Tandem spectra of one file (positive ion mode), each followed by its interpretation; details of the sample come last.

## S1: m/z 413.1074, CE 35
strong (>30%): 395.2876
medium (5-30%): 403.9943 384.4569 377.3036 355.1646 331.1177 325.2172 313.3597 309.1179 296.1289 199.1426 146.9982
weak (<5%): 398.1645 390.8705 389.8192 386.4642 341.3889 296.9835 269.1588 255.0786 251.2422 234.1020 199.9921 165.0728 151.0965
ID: Tentative composition C18H21O11+. This ion alone may not settle the call. Much of the strong signal is not assigned to this ion. Elutes at 57.5 min.

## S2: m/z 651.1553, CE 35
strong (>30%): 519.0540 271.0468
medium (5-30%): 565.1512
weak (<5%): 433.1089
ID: The ion is C29H31O17+. A better scan would help confirm this. Elutes at 57.4 min.

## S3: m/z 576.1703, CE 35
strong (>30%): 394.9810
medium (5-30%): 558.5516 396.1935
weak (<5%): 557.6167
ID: Tentative composition C27H30NO13+. This ion alone may not settle the call. Much of the strong signal is not assigned to this ion. Elutes at 57.2 min.

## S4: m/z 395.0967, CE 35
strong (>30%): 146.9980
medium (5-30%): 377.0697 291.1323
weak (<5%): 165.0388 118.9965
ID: The ion is C18H19O10+. A better scan would help confirm this. Much of the strong signal is not assigned to this ion. Elutes at 57.4 min.

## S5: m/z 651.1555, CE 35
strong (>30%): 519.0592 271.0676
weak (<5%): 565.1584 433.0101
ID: The ion is C29H31O17+. A better scan would help confirm this. Elutes at 57.4 min.

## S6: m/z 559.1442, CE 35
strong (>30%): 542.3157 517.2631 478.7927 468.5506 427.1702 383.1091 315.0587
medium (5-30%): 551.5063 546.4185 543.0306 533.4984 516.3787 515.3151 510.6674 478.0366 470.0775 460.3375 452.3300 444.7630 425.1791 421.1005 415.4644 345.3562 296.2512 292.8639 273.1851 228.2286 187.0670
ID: Tentative composition C27H27O13+. A better scan would help confirm this. Much of the strong signal is not assigned to this ion. Elutes at 57.2 min.

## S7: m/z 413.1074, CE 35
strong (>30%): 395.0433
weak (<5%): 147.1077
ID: Tentative composition C18H21O11+. This ion alone may not settle the call. Much of the strong signal is not assigned to this ion. Elutes at 57.1 min.

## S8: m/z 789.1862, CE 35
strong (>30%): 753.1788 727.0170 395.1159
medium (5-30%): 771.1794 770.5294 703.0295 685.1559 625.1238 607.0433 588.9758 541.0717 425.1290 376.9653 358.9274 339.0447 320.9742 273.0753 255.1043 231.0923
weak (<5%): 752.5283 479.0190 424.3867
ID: Tentative composition C36H37O20+. A better scan would help confirm this. Elutes at 57.2 min.

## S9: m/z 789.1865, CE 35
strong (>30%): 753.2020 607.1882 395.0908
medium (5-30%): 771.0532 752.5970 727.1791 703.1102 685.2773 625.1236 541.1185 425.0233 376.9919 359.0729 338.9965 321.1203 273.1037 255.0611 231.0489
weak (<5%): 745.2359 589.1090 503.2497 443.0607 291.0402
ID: Tentative composition C36H37O20+. A better scan would help confirm this. Elutes at 57.1 min.

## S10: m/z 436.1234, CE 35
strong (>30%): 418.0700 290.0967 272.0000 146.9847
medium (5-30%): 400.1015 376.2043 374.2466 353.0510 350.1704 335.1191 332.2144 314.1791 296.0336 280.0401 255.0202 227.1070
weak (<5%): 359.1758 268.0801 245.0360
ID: Tentative composition C20H22NO10+. This ion alone may not settle the call. Much of the strong signal is not assigned to this ion. Elutes at 57.1 min.

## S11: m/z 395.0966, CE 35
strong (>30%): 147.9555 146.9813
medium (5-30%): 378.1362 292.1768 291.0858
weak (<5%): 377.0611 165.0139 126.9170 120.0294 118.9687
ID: The ion is C18H19O10+. A better scan would help confirm this. Much of the strong signal is not assigned to this ion. Elutes at 57.2 min.

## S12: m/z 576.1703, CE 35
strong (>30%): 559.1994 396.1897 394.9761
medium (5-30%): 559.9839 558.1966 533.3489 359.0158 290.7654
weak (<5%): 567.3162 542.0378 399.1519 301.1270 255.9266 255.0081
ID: Tentative composition C27H30NO13+. This ion alone may not settle the call. Elutes at 57.2 min.

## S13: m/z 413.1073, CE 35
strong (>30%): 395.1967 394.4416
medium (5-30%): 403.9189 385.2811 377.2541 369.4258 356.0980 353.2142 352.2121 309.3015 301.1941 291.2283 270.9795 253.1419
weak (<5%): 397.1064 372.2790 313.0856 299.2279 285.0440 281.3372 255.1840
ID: Tentative composition C18H21O11+. This ion alone may not settle the call. Much of the strong signal is not assigned to this ion. Elutes at 57.5 min.

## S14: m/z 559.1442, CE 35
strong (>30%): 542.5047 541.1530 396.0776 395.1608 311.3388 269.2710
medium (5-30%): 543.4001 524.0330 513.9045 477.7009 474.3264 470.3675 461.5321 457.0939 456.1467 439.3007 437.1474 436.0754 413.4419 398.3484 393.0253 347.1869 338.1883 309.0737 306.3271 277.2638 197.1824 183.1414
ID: Tentative composition C27H27O13+. A better scan would help confirm this. Much of the strong signal is not assigned to this ion. Elutes at 57.2 min.

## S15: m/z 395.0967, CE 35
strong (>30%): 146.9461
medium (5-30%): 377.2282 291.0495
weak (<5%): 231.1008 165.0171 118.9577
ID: The ion is C18H19O10+. A better scan would help confirm this. Much of the strong signal is not assigned to this ion. Elutes at 57.4 min.

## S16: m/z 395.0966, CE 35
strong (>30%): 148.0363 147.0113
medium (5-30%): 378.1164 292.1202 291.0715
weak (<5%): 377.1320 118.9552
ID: The ion is C18H19O10+. A better scan would help confirm this. Much of the strong signal is not assigned to this ion. Elutes at 57.2 min.

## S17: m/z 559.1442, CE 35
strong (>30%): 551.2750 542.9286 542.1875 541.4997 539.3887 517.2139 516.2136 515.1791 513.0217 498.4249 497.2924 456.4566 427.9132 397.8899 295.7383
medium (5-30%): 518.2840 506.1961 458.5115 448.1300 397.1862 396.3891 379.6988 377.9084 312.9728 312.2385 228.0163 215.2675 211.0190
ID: Tentative composition C27H27O13+. A better scan would help confirm this. Much of the strong signal is not assigned to this ion. Elutes at 57.2 min.

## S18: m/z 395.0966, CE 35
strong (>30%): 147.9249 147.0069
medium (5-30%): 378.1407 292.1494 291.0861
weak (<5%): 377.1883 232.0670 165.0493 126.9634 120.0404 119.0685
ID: The ion is C18H19O10+. A better scan would help confirm this. Much of the strong signal is not assigned to this ion. Elutes at 57.3 min.

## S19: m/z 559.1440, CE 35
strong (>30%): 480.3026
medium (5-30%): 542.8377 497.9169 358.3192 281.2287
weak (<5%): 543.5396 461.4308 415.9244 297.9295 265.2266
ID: Tentative composition C27H27O13+. A better scan would help confirm this. Much of the strong signal is not assigned to this ion. Elutes at 57.1 min.

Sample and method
Listed for the study as a whole: Petroselinum crispum, blank sample
Mass spectrometer: LTQ-FT (Thermo Fisher Scientific)
Sample: organism: Petroselinum crispum; tissue: shoot; treatment: greenhouse grown, 34S labeled; cultivar: Paramount
Data set: LC-MS analysis of parsley
